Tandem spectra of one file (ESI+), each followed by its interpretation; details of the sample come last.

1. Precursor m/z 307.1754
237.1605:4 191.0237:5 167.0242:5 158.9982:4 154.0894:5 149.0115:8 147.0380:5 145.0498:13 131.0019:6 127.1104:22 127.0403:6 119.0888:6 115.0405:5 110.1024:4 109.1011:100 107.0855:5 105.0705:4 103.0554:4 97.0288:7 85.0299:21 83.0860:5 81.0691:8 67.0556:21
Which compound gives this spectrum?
Ion formula C14H27O7+; adduct and structure open. A better scan would help confirm this. Elutes at 2.9 min.
Assigned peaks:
81.0691: C6H9+
83.0860: C6H11+
97.0288: C5H5O2+
105.0705: C8H9+
107.0855: C8H11+
109.1011: C8H13+ loss of C6H14O7
145.0498: C6H9O4+ loss of C8H18O3

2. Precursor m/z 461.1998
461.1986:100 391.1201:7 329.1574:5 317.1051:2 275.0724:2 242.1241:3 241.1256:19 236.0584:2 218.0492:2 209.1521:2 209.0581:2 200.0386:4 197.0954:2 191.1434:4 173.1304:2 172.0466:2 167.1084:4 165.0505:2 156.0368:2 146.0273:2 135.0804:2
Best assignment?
Ion formula C19H34NaO11+; adduct and structure open. Another ion of the same compound would help confirm this. Elutes at 2.9 min.

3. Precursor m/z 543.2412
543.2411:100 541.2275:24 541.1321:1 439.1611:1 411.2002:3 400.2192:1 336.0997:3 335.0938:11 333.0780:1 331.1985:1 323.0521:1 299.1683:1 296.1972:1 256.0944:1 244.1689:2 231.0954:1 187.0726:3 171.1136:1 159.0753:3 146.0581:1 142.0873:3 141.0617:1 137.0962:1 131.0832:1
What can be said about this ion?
C24H40NaO12+; most likely C24H40O12 as [M+Na]+. No structure assigned. Elutes at 2.9 min.

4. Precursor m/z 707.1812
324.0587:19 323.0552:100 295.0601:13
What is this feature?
Ion formula probably C32H35O18+. Elutes at 2.9 min.
Assigned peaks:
295.0601: C17H11O5+
323.0552: C18H11O6+

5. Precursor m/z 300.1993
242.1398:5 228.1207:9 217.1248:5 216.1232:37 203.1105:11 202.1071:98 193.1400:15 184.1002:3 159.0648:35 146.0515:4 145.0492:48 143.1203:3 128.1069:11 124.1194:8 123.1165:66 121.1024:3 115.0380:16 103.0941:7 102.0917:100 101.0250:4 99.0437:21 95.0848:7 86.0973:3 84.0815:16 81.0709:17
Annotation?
Probably not a sample metabolite as such: magnesium adduct ion, MgC12H31NO4Na+. Elutes at 3.0 min.

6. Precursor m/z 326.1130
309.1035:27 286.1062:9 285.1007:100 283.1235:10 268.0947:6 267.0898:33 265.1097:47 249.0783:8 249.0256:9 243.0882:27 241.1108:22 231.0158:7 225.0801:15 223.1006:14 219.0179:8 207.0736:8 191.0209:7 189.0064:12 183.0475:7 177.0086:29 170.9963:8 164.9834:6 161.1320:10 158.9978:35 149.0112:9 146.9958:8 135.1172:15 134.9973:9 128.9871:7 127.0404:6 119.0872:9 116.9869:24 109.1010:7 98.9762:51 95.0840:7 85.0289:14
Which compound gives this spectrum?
By mass alone: 161.1320 C12H17+, 135.1172 C10H15+, 109.1010 C8H13+, 85.0289 C4H5O2+. Elutes at 3.1 min.

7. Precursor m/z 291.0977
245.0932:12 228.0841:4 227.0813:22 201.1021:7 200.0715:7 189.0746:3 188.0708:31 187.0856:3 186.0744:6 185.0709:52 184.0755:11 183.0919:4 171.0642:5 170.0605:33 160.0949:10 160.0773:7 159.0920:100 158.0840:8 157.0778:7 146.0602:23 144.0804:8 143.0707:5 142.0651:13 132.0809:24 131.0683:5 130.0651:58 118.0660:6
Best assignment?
Tentatively Malonyltryptophan, O=C(O)CC(=O)NC(Cc1c[nH]c2ccccc12)C(=O)O (C14H14N2O5, [M+H]+). Class: Carboxylic acids and derivatives. Elutes at 3.1 min.
Assigned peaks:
118.0660: C8H8N+ loss of C6H7NO5
130.0651: C9H8N+ loss of C5H7NO5
132.0809: C9H10N+ loss of C5H5NO5
142.0651: C10H8N+ loss of C4H7NO5
144.0804: C10H10N+ loss of C4H5NO5
146.0602: C9H8NO+ loss of C5H7NO4
159.0920: C10H11N2+ loss of C4H4O5
170.0605: C11H8NO+ loss of C3H7NO4
183.0919: C12H11N2+ loss of C2H4O5
184.0755: C12H10NO+ loss of C2H5NO4
185.0709: C11H9N2O+ loss of C3H6O4
188.0708: C11H10NO2+ loss of C3H5NO3
200.0715: C12H10NO2+ loss of C2H5NO3
201.1021: C12H13N2O+ loss of C2H2O4
227.0813: C13H11N2O2+ loss of CH2O2 + H2O
245.0932: C13H13N2O3+ loss of CH2O2
Candidates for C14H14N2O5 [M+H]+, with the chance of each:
0.67 Malonyltryptophan, O=C(O)CC(=O)NC(Cc1c[nH]c2ccccc12)C(=O)O
0.33 something else

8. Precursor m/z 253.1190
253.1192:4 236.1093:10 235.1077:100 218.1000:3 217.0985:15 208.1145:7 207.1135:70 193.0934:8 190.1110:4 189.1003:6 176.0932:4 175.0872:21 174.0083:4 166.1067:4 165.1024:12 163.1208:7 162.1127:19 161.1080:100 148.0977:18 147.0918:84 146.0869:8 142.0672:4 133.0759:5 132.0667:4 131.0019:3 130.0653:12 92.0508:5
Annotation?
Tentatively 3-ethyl-2,5-pyrazinedipropanoic acid, CCc1nc(CCC(=O)O)cnc1CCC(=O)O (C12H16N2O4, [M+H]+). Elutes at 3.1 min.
Assigned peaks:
130.0653: C9H8N+ loss of C3H9NO4
133.0759: C8H9N2+ loss of C4H8O4
147.0918: C9H11N2+ loss of C3H6O4
161.1080: C10H13N2+ loss of C2H4O4
165.1024: C9H13N2O+ loss of C3H4O3
175.0872: C10H11N2O+ loss of C2H6O3
207.1135: C11H15N2O2+ loss of CH2O2
235.1077: C12H15N2O3+ loss of H2O
253.1192: C12H17N2O4+ (precursor)
Candidates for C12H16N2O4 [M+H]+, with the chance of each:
0.51 3-ethyl-2,5-pyrazinedipropanoic acid, CCc1nc(CCC(=O)O)cnc1CCC(=O)O
0.07 Cc1nc(CCC(=O)O)c(C)nc1CCC(=O)O
0.42 something else

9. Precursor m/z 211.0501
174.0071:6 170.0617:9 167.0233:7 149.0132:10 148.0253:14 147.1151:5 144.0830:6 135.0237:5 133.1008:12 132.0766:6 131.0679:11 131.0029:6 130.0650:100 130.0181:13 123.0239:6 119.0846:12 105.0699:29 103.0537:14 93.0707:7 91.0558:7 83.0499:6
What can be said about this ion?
By mass alone: 105.0699 C8H9+, 103.0537 C8H7+. Elutes at 3.1 min.

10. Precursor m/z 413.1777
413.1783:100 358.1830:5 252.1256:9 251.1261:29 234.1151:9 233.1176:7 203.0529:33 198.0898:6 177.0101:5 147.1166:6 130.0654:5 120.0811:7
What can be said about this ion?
Precursor loses C6H10O5 to 251.1261. By mass alone: 147.1166 C11H15+, 130.0654 C9H8N+, 120.0811 C8H10N+. Commonly read as 130.0654 (indole methylene), 120.0811 (phenylalanine immonium), though other structures fit. Formula candidates: C19H30ClN4O2S+ 0.09. Elutes at 3.2 min.

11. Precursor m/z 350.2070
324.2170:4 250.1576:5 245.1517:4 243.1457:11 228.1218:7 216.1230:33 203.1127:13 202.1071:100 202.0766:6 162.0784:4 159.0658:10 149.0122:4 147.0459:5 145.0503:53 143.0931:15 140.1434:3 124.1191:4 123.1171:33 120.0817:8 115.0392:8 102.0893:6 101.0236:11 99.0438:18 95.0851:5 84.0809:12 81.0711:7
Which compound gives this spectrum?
By mass alone: 123.1171 C9H15+, 115.0392 C5H7O3+, 101.0236 C4H5O3+, 84.0809 C5H10N+. Formula candidates: C18H28N3O4+ 0.18. Elutes at 3.2 min.

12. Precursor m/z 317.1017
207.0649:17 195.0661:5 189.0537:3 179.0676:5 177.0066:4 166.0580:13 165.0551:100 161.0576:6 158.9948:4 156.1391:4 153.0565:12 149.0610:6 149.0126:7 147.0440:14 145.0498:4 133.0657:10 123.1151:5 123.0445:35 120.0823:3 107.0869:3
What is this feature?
Ion formula C17H17O6+; adduct and structure open. A better scan would help confirm this. Elutes at 3.2 min.
Assigned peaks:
123.0445: C7H7O2+ loss of C10H10O4
133.0657: C9H9O+ loss of C8H8O5
147.0440: C9H7O2+ loss of C8H10O4
165.0551: C9H9O3+ loss of C8H8O3
195.0661: C10H11O4+ loss of C7H6O2
207.0649: C11H11O4+ loss of C6H6O2

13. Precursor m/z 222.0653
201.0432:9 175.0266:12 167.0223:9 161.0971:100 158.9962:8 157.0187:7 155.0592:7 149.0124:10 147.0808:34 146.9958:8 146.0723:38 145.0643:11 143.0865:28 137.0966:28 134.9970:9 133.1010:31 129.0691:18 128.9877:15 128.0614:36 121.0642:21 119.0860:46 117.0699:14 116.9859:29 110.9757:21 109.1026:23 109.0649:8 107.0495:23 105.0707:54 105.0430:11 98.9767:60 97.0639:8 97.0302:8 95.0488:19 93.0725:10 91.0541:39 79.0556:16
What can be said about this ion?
By mass alone: 117.0699 C9H9+, 91.0541 C7H7+. Commonly read as 91.0541 (benzyl or tropylium), though other structures fit. Elutes at 3.2 min.

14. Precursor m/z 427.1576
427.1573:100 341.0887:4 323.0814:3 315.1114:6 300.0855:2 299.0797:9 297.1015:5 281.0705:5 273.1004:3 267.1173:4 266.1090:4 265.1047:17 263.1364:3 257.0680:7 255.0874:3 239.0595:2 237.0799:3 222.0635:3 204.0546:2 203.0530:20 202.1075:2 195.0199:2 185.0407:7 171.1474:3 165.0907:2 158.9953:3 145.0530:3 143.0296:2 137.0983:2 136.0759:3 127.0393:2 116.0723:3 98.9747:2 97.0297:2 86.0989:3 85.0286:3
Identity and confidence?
Ion formula C18H28NaO10+; adduct and structure open. A better scan would help confirm this. Elutes at 3.2 min.

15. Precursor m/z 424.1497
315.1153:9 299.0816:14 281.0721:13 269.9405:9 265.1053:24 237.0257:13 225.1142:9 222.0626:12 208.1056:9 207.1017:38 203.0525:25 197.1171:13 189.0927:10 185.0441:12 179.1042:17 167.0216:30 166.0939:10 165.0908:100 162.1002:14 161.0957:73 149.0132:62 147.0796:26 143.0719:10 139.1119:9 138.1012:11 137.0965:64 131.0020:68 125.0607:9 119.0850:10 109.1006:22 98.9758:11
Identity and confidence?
By mass alone: 139.1119 C9H15O+, 137.0965 C9H13O+, 119.0850 C9H11+, 109.1006 C8H13+. Elutes at 3.2 min.

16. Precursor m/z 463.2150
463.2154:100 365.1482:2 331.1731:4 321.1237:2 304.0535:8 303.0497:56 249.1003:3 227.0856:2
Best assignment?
Ion formula C19H36NaO11+; adduct and structure open. A better scan would help confirm this. Elutes at 3.3 min.

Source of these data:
Source given for the study: food metagenome
Mass spectrometer: maXis
Study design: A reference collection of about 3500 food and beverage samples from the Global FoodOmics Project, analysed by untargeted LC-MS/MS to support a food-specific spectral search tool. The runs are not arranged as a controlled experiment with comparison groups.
Material: food and beverage
Extract: ethanol
Method: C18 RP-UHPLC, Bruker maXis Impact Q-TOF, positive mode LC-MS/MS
Title: Global Foodomics dataset 3500
MassIVE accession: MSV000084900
